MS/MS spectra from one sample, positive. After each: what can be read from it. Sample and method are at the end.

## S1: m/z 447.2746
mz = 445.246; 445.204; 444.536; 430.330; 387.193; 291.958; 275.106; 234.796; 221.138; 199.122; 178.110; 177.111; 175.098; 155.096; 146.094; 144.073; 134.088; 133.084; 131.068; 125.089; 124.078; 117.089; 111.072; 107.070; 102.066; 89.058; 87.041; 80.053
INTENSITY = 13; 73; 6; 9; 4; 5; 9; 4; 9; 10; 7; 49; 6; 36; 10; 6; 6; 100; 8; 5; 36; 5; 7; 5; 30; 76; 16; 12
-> Ion formula probably C26H39O6+. Another ion of the same compound would help confirm this. Much of the strong signal is not assigned to this ion. Retention 226 s.

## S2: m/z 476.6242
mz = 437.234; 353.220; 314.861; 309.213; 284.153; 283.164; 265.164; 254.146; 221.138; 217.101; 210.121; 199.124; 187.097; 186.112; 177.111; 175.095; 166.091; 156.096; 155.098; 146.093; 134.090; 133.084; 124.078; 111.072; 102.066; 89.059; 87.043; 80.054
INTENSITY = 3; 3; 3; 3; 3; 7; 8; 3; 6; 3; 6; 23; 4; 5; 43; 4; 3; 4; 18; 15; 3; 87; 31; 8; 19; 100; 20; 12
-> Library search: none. No formula scored well. Small ions: 102.066 C3H8N3O+, 89.059 C4H9O2+, 87.043 C4H7O2+. Possible markers: 89.059 (polyethylene glycol unit). Retention 230 s.

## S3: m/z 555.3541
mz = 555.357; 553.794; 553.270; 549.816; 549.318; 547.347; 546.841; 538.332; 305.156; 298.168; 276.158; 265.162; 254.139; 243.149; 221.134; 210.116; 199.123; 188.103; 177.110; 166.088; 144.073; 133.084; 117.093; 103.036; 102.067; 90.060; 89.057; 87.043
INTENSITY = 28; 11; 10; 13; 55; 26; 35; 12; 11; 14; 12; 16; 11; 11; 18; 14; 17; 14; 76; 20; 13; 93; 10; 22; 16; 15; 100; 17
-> Ion formula probably C30H51O9+. This scan alone may not settle the call. Much of the strong signal is not assigned to this ion. Retention 216 s.

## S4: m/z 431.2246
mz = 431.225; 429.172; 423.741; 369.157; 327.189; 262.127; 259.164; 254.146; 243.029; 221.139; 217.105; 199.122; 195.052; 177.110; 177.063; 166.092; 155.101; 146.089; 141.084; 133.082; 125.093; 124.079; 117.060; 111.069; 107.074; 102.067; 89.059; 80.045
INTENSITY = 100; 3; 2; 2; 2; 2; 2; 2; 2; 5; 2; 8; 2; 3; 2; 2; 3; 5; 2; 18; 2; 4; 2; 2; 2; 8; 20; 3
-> Ion formula probably C19H36NaO9+. Another ion of the same compound would help confirm this. Retention 226 s.

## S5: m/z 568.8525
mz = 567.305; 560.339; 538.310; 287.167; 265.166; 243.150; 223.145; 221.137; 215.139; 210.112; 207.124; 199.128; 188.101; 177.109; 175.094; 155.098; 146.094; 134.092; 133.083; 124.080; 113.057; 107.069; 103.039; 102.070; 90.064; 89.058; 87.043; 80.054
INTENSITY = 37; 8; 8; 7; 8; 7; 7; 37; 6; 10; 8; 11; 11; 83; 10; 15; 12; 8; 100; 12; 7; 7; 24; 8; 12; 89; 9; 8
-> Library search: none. No formula scored well. Small ions: 107.069 C4H11O3+, 103.039 C4H7O3+, 87.043 C4H7O2+. Retention 219 s.

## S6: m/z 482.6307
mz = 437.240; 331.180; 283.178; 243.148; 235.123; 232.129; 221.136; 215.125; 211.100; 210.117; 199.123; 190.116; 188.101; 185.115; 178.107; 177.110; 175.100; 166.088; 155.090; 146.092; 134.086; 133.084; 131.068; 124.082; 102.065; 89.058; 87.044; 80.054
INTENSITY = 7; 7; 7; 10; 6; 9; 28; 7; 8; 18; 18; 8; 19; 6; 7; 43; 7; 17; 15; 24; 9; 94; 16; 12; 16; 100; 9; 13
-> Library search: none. No formula scored well. Small ions: 102.065 C3H8N3O+, 87.044 C4H7O2+. Retention 229 s.

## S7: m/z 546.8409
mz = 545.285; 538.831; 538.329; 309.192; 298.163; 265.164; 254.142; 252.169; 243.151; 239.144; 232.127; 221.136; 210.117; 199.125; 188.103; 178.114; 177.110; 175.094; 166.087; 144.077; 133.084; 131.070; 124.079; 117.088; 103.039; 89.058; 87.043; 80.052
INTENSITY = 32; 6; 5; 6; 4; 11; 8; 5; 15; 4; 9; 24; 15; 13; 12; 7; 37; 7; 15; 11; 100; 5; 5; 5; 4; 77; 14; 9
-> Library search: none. No formula scored well. Small ions: 166.087 C9H12NO2+, 87.043 C4H7O2+. Retention 216 s.

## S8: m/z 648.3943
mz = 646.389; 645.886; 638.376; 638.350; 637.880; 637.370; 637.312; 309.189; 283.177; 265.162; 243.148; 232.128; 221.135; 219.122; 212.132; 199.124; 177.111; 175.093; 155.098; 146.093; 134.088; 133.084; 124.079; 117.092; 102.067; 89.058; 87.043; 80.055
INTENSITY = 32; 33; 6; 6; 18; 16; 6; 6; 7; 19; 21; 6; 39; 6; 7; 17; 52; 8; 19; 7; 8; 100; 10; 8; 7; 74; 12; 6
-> Ion formula probably C32H58NO12+. This scan alone may not settle the call. Much of the strong signal is not assigned to this ion. Retention 224 s.

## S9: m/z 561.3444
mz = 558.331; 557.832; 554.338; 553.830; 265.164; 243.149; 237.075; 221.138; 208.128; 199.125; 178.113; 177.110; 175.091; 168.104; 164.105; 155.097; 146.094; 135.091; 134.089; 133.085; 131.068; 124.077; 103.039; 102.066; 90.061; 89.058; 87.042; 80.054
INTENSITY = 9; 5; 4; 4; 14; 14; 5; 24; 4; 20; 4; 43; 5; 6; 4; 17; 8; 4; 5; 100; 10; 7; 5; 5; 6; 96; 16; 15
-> Ion formula probably C25H53O13+. Retention 217 s.

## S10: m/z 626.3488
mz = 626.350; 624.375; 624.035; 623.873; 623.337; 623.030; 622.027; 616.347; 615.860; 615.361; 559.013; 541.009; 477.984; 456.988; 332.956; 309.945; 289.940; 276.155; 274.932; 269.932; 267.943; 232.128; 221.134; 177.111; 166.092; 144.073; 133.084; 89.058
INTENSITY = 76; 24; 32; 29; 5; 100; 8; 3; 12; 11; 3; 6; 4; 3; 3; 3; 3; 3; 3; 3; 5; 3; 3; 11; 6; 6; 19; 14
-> Ion formula probably C30H53NNaO11+. Another ion of the same compound would help confirm this. Much of the strong signal is not assigned to this ion. Retention 221 s.

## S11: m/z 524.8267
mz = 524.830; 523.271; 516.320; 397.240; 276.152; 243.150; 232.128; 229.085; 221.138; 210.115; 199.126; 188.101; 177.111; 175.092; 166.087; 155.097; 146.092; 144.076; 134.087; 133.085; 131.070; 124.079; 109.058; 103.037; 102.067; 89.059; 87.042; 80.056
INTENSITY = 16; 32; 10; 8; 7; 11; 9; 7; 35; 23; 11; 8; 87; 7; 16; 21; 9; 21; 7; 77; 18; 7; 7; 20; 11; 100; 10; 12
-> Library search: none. No formula scored well. Small ions: 144.076 C5H10N3O2+, 89.059 C4H9O2+. Possible markers: 89.059 (polyethylene glycol unit). Retention 214 s.

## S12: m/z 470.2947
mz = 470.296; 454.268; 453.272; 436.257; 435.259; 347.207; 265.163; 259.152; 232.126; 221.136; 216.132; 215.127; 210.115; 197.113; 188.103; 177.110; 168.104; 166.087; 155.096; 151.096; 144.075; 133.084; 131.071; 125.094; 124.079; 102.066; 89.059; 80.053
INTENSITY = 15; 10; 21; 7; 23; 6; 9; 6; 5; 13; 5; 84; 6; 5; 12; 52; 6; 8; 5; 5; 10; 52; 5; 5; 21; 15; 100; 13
ann = C21H44NO10+ precursor; -; -; -; C21H39O9+ (H2O + NH3 lost); -; C12H25O6+; -; -; -; -; C11H19O4+; -; -; -; -; -; -; -; C6H15O4+; -; -; -; -; -; -; C4H9O2+; -
-> C21H44NO10+; most likely C21H40O10 as [M+NH4]+. No structure assigned. This scan alone may not settle the call. Retention 228 s.
Ranked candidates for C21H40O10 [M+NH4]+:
  O=C(O)CCCCCCCC(=O)OCCOCCOCCOCCOCCOCCO (in silico): 0.14
  something else: 0.86

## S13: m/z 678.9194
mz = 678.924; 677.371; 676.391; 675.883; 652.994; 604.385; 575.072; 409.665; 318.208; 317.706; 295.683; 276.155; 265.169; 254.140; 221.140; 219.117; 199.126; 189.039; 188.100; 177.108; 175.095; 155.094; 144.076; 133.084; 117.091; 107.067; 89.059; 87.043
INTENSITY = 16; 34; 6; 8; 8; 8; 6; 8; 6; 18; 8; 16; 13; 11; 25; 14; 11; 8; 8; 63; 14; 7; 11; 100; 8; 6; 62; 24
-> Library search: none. No formula scored well. Small ions: 144.076 C5H10N3O2+, 117.091 C6H13O2+, 89.059 C4H9O2+. Possible markers: 89.059 (polyethylene glycol unit). Retention 226 s.

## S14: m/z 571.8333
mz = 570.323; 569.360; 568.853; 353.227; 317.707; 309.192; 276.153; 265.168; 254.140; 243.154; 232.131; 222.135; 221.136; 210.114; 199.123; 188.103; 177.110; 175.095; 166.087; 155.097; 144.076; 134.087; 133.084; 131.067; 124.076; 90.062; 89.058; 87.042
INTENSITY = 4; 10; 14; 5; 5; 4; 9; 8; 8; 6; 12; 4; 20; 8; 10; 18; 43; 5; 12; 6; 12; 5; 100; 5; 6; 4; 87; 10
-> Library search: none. No formula scored well. Small ions: 166.087 C9H12NO2+, 124.076 C7H10NO+. Retention 218 s.

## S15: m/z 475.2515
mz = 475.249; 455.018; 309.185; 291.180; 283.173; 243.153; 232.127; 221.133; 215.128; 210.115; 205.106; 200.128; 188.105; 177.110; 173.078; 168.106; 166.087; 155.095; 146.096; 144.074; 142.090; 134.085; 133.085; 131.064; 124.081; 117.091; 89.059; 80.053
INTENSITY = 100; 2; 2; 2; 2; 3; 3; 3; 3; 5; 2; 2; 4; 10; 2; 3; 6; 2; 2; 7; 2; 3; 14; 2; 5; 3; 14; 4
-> Ion formula probably C21H40NaO10+. Another ion of the same compound would help confirm this. Retention 227 s.

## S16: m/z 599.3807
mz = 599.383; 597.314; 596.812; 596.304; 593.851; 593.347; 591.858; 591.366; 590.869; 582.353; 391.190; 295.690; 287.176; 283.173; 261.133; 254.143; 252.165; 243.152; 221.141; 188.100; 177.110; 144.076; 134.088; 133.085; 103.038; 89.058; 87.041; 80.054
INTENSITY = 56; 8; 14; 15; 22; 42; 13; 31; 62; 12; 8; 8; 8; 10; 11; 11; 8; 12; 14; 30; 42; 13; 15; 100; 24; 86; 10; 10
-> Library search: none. No formula scored well. Neutral losses: NH3 to 582.353. Small ions: 144.076 C5H10N3O2+, 103.038 C4H7O3+. Retention 221 s.

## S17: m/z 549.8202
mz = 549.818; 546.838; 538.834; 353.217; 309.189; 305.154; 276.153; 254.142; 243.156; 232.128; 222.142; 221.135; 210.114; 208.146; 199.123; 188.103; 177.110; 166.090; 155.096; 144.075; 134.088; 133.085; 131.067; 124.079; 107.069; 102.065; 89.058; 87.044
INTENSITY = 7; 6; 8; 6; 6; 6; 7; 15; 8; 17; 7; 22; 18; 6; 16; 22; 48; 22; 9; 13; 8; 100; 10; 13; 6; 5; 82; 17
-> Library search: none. No formula scored well. Small ions: 102.065 C3H8N3O+, 87.044 C4H7O2+. Retention 215 s.

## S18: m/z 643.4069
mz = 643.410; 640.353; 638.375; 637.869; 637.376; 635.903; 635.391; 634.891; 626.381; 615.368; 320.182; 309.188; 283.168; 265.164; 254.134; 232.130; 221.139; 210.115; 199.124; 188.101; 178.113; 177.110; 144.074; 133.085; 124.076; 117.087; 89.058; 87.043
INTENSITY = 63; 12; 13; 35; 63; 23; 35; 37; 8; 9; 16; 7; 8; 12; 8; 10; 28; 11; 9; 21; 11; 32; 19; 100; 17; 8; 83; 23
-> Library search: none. No formula scored well. Small ions: 124.076 C7H10NO+, 87.043 C4H7O2+. Retention 223 s.

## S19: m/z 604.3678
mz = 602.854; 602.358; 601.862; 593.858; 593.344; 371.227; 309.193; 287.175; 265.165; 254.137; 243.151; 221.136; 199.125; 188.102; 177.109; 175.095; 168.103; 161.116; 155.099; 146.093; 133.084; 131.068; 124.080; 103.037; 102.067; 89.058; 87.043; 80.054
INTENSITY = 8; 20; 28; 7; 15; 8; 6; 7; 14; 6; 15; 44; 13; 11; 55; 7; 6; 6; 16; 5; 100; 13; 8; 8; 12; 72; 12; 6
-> Ion formula probably C30H54NO11+. This scan alone may not settle the call. Much of the strong signal is not assigned to this ion. Retention 221 s.

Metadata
Species: Homo sapiens
Acquired on: maXis
Study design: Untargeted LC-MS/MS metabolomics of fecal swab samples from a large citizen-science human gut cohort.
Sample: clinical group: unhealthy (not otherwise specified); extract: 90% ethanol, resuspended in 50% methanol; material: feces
Dataset: AmericanGut3K dataset
